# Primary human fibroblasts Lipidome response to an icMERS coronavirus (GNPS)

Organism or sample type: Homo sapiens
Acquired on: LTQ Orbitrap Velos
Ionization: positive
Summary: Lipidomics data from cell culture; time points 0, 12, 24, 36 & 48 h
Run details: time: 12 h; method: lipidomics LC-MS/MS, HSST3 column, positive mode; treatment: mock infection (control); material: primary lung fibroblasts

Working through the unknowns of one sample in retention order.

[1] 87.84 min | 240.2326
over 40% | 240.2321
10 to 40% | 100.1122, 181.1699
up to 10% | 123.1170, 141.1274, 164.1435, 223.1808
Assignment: Ion formula probably C15H30NO+.
Assigned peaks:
240.2321 C15H30NO+ (precursor)
141.1274 C9H17O+
123.1170 C9H15+
100.1122 C6H14N+

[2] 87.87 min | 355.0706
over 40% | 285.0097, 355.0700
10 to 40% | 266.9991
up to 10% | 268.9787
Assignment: Likely siloxane background ion.

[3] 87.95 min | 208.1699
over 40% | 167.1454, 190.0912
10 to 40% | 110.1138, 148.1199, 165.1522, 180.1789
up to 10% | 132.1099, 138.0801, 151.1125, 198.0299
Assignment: Composition C13H22NO+; not identified further. A better scan would help confirm this.
